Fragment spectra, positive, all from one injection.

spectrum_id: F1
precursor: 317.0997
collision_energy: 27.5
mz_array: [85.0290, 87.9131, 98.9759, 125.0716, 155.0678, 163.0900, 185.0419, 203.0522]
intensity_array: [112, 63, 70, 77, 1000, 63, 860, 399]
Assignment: Best ion formula, uncertain: C15H18NaO6+. Confidence 0.73.
Peak assignments: m/z 203.0522 C6H12NaO6+ loss of C9H6; m/z 185.0419 C6H10NaO5+ loss of C9H8O; m/z 155.0678 C6H12NaO3+ loss of C9H6O3; m/z 85.0290 C4H5O2+

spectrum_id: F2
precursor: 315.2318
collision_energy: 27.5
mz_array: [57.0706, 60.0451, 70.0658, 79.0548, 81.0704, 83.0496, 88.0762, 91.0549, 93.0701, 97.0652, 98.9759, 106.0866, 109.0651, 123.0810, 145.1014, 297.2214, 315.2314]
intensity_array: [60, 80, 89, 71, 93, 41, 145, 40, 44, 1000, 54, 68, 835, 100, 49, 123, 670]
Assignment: [M+H]+ of C21H30O2; best candidate, uncertain: progesterone, CC(=O)C1CCC2C3CCC4=CC(=O)CCC4(C)C3CCC12C. Likely class: Steroids and steroid derivatives. Confidence 0.53.
Candidates for C21H30O2 [M+H]+, with the chance of each: progesterone, CC(=O)C1CCC2C3CCC4=CC(=O)CCC4(C)C3CCC12C 53%; CC(=O)C1CCC2C1CCC1(C)C2CCC2=CC(=O)CCC21C 16%; CC(=O)C1CCC2C3CCC4=CC(=O)CCC4C3(C)CCC12C 6%; CC(=O)C1CCC2C3CCC4=CCC(=O)CC4(C)C3CCC12C 4%; not listed 21%
Peak assignments: m/z 315.2314 precursor; m/z 297.2214 C21H29O+ loss of H2O; m/z 145.1014 C11H13+ loss of C10H18O2; m/z 123.0810 C8H11O+ loss of C13H20O; m/z 109.0651 C7H9O+; m/z 97.0652 C6H9O+; m/z 93.0701 C7H9+; m/z 91.0549 C7H7+; m/z 83.0496 C5H7O+; m/z 81.0704 C6H9+; m/z 79.0548 C6H7+; m/z 57.0706 C4H9+

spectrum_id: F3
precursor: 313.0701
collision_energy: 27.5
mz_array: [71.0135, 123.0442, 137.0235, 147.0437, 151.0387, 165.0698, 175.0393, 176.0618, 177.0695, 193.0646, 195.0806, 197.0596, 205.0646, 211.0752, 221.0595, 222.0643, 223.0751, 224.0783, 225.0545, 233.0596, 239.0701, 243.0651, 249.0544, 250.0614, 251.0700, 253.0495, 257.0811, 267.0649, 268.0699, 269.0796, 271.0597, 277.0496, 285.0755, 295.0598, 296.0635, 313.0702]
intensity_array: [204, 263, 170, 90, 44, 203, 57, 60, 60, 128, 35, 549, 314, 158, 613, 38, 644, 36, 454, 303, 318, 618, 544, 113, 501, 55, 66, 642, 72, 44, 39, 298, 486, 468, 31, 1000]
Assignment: C17H13O6+; most likely C17H12O6 as [M+H]+. No structure assigned. Confidence 0.85.
Peak assignments: m/z 313.0702 precursor; m/z 295.0598 C17H11O5+ loss of H2O; m/z 285.0755 C16H13O5+ loss of CO; m/z 277.0496 C17H9O4+ loss of 2 H2O; m/z 271.0597 C15H11O5+ loss of C2H2O; m/z 267.0649 C16H11O4+ loss of CH2O2; m/z 257.0811 C15H13O4+ loss of C2O2; m/z 253.0495 C15H9O4+ loss of C2H4O2; m/z 251.0700 C16H11O3+ loss of CH2O3; m/z 249.0544 C16H9O3+ loss of CH2O2 + H2O; m/z 243.0651 C14H11O4+ loss of C3H2O2; m/z 239.0701 C15H11O3+ loss of C2H2O3; m/z 233.0596 C16H9O2+ loss of CH4O4; m/z 225.0545 C14H9O3+ loss of C3H4O3; m/z 223.0751 C15H11O2+ loss of C2H2O4; m/z 221.0595 C15H9O2+ loss of C2H4O4; m/z 211.0752 C14H11O2+ loss of C3H2O4; m/z 205.0646 C15H9O+ loss of C2H4O5; m/z 197.0596 C13H9O2+ loss of C4H4O4; m/z 195.0806 C14H11O+ loss of C3H2O5; m/z 193.0646 C14H9O+ loss of C3H4O5; m/z 177.0695 C14H9+ loss of C3H4O6; m/z 175.0393 C10H7O3+ loss of C7H6O3; m/z 165.0698 C13H9+ loss of C4H4O6; m/z 151.0387 C8H7O3+ loss of C9H6O3; m/z 147.0437 C9H7O2+ loss of C8H6O4; m/z 137.0235 C7H5O3+ loss of C10H8O3; m/z 123.0442 C7H7O2+ loss of C10H6O4; m/z 71.0135 C3H3O2+

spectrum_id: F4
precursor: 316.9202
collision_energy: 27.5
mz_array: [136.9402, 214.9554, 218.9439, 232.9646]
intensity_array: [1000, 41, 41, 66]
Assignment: Reads as inorganic or metal-containing ion. Confidence 0.80.

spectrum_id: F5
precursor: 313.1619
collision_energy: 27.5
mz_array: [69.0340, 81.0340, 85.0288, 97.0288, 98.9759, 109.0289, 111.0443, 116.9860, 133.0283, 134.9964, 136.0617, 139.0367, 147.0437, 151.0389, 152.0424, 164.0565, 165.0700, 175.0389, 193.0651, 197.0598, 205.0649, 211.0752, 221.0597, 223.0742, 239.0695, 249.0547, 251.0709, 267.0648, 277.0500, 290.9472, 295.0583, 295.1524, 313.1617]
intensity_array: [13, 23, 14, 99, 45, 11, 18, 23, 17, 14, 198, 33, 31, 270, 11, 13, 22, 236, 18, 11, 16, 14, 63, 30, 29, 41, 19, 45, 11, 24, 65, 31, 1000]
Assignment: Neutral losses: H2O to 295.1524. Small ions: 136.0617 C5H6N5+, 111.0443 C6H7O2+, 97.0288 C5H5O2+, 85.0288 C4H5O2+, 81.0340 C5H5O+. No formula scored well. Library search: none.

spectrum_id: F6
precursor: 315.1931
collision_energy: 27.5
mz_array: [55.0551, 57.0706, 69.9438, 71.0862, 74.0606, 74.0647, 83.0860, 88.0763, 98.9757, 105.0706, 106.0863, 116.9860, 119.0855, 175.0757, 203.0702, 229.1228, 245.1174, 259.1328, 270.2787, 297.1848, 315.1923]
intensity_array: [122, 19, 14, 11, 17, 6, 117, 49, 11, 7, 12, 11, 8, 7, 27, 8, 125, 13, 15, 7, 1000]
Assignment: Small ions: 119.0855 C9H11+, 106.0863 C4H12NO2+, 88.0763 C4H10NO+, 83.0860 C6H11+, 74.0606 C3H8NO+. No formula scored well. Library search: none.

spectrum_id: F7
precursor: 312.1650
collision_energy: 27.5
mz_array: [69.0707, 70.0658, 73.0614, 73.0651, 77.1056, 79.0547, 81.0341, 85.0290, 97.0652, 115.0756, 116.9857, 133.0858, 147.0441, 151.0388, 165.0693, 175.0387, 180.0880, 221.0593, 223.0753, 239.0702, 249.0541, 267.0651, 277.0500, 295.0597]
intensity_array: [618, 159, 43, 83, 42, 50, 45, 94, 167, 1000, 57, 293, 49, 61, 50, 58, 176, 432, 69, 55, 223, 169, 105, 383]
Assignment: Best ion formula, uncertain: C12H26NO8+. Confidence 0.63.
Peak assignments: m/z 151.0388 C8H7O3+ loss of C4H19NO5; m/z 147.0441 C9H7O2+ loss of C3H19NO6; m/z 133.0858 C6H13O3+ loss of C6H13NO5; m/z 115.0756 C6H11O2+ loss of C6H15NO6; m/z 97.0652 C6H9O+; m/z 85.0290 C4H5O2+; m/z 81.0341 C5H5O+; m/z 79.0547 C6H7+; m/z 73.0651 C4H9O+; m/z 69.0707 C5H9+

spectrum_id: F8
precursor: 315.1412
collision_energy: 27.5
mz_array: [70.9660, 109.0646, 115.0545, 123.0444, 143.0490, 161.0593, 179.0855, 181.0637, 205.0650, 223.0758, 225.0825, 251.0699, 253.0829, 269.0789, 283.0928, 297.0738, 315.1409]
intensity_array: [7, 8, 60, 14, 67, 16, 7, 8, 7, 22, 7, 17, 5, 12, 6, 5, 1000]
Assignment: Ranked ion formulas (unconfirmed): C19H23O2S+ (score 0.53, explains 50%). If right, neutral C19H22O2S, [M+H]+. Under C19H23O2S+: fragments: 223.0758 C15H11O2+, 179.0855 C14H11+, 161.0593 C10H9O2+, 143.0490 C10H7O+, 123.0444 C7H7O2+, 115.0545 C9H7+, 109.0646 C7H9O+. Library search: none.

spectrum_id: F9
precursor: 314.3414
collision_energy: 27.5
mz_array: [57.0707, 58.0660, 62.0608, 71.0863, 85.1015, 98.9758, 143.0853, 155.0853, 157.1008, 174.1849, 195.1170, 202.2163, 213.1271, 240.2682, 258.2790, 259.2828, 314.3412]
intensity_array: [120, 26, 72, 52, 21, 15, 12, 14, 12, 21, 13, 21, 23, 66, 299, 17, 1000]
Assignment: C20H44NO+; most likely C20H43NO as [M+H]+. No structure assigned. Confidence 0.78.
Peak assignments: m/z 314.3412 precursor; m/z 258.2790 C16H36NO+ loss of C4H8; m/z 240.2682 C16H34N+ loss of C4H10O; m/z 202.2163 C12H28NO+ loss of C8H16; m/z 174.1849 C10H24NO+ loss of C10H20; m/z 85.1015 C6H13+; m/z 71.0863 C5H11+; m/z 62.0608 C2H8NO+; m/z 58.0660 C3H8N+; m/z 57.0707 C4H9+

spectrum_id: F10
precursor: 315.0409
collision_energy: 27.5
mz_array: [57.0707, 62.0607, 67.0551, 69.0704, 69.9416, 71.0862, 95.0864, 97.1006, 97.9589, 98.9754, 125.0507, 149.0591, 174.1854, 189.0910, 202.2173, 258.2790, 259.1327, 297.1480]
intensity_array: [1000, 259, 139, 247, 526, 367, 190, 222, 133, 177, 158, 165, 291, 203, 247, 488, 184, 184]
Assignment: Small ions: 69.0704 C5H9+. No formula scored well. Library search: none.

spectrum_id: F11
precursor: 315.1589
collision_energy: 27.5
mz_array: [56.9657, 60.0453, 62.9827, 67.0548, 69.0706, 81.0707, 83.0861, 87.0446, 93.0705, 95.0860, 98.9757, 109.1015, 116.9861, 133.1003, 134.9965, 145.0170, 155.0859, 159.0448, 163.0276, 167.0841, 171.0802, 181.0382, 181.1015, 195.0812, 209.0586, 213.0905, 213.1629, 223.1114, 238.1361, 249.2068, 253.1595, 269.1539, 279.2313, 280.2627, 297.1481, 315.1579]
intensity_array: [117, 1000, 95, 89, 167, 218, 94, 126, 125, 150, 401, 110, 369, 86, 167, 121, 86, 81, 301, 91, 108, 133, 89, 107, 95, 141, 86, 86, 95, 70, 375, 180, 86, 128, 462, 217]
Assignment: The ion is C19H23O4+.

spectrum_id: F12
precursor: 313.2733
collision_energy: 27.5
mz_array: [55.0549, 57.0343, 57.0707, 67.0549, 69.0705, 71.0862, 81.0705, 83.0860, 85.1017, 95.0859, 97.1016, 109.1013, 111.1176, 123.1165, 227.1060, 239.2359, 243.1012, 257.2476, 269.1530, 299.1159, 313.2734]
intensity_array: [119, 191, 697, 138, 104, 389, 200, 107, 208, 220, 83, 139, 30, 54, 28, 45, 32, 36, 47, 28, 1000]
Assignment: Likely the lipid MG 16:0 (C19H38O4, [M+H-H2O]+). Confidence 0.84.
Peak assignments: m/z 313.2734 precursor; m/z 257.2476 C16H33O2+ loss of C3H4O; m/z 123.1165 C9H15+ loss of C10H22O3; m/z 111.1176 C8H15+; m/z 109.1013 C8H13+; m/z 97.1016 C7H13+; m/z 95.0859 C7H11+; m/z 85.1017 C6H13+; m/z 83.0860 C6H11+; m/z 81.0705 C6H9+; m/z 71.0862 C5H11+; m/z 69.0705 C5H9+; m/z 67.0549 C5H7+; m/z 57.0707 C4H9+; m/z 57.0343 C3H5O+; m/z 55.0549 C4H7+

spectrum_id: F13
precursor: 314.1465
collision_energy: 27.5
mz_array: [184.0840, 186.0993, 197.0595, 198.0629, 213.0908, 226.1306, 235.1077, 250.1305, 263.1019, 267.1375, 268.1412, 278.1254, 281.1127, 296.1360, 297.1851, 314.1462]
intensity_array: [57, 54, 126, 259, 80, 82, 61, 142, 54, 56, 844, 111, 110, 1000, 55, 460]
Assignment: Neutral losses: H2O to 296.1360, 2 H2O to 278.1254, CH2O2 to 268.1412, CH2O2 + H2O to 250.1305. No formula scored well. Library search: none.

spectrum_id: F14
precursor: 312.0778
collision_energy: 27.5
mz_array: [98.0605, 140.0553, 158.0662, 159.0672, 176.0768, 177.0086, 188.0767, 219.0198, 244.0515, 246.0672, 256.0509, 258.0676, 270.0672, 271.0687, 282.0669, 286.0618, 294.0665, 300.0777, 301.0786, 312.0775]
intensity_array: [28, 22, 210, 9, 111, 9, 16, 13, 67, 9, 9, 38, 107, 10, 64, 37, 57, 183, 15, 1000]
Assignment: Neutral losses: H2O to 294.0665, CH2O to 282.0669, C2H2O to 270.0672. Small ions: 98.0605 C5H8NO+. No formula scored well. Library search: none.

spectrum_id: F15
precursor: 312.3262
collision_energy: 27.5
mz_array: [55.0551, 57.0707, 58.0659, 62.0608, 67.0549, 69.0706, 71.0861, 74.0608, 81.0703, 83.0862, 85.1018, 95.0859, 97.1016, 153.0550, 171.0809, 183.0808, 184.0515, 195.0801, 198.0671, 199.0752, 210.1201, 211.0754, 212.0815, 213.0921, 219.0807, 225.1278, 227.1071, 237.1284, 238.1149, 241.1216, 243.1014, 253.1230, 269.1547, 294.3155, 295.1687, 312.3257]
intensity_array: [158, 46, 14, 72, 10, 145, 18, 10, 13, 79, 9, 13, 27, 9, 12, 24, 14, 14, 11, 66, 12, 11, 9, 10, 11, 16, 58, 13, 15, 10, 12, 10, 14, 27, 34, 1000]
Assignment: C20H42NO+; most likely C20H41NO as [M+H]+. No structure assigned. Confidence 0.81.
Candidates for C20H41NO [M+H]+, with the chance of each: 2-[[(Z)-octadec-9-enyl]amino]ethanol, CCCCCCCCC=CCCCCCCCCNCCO 46%; not listed 54%
Peak assignments: m/z 312.3257 precursor; m/z 294.3155 C20H40N+ loss of H2O; m/z 97.1016 C7H13+; m/z 95.0859 C7H11+; m/z 85.1018 C6H13+; m/z 83.0862 C6H11+; m/z 81.0703 C6H9+; m/z 74.0608 C3H8NO+; m/z 71.0861 C5H11+; m/z 69.0706 C5H9+; m/z 67.0549 C5H7+; m/z 62.0608 C2H8NO+; m/z 58.0659 C3H8N+; m/z 57.0707 C4H9+; m/z 55.0551 C4H7+

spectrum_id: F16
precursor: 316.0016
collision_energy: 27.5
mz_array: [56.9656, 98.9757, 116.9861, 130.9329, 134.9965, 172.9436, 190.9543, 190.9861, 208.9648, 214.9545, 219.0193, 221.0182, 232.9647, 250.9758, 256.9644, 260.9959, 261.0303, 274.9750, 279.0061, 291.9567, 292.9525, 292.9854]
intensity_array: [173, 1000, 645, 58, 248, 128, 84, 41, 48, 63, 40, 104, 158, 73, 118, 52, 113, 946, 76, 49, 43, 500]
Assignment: Reads as inorganic or metal-containing ion. Confidence 0.80.
